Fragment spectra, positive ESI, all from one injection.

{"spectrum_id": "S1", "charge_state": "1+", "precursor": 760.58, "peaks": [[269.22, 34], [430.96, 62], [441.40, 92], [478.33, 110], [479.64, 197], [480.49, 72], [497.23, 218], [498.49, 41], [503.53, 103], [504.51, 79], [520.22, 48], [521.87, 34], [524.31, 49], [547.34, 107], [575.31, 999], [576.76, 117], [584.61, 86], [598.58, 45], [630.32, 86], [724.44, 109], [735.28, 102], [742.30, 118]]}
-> Tentative composition C42H83NO8P+. This scan alone may not settle the call. Elutes at 2467 s. Energy setting: 35.

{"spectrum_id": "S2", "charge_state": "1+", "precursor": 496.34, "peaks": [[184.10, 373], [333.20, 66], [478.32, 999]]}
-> Tentative composition C24H51NO7P+. This scan alone may not settle the call. Elutes at 2577 s. Energy setting: 35.

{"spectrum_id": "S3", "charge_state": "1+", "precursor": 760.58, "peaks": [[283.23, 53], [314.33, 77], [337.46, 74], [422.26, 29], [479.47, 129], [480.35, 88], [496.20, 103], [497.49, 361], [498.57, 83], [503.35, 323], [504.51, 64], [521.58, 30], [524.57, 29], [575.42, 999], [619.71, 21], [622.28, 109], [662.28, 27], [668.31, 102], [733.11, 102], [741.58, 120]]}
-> Tentative composition C42H83NO8P+. This scan alone may not settle the call. Elutes at 2470 s. Energy setting: 35.

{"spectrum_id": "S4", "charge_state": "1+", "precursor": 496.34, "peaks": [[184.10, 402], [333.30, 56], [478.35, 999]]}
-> Tentative composition C24H51NO7P+. This scan alone may not settle the call. Elutes at 2576 s. Energy setting: 35.

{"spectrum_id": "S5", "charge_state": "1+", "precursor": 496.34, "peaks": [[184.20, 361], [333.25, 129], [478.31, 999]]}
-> Tentative composition C24H51NO7P+. This scan alone may not settle the call. Elutes at 2582 s. Energy setting: 35.

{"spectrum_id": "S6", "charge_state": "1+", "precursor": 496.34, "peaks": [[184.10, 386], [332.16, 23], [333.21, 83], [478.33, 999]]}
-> Tentative composition C24H51NO7P+. This scan alone may not settle the call. Elutes at 2581 s. Energy setting: 35.

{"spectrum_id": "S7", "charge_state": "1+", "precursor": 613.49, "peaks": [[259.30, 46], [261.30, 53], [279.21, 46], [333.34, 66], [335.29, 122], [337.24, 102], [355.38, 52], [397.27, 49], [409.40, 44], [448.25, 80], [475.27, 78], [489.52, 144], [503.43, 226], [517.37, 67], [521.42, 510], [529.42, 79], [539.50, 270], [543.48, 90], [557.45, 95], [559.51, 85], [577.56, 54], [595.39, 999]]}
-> Tentative composition C39H65O5+. This spectrum alone may not be enough to confirm it. Elutes at 2603 s. Energy setting: 35.

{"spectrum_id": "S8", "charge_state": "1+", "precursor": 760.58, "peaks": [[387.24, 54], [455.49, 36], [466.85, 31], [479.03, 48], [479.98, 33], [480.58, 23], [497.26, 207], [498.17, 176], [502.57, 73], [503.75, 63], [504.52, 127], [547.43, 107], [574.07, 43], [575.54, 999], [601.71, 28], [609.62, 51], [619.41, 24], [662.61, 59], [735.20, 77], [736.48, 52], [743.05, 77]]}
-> Tentatively the lipid PE 37:1 (C42H82NO8P, [M+H]+). This scan alone may not settle the call. Elutes at 2469 s. Energy setting: 35.

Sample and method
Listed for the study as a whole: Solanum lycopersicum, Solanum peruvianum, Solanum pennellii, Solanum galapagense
Acquired on: LTQ-FT (Thermo Fisher Scientific)
This injection: organism: Solanum lycopersicum; tissue: fruit; cultivar: Furikoma
Data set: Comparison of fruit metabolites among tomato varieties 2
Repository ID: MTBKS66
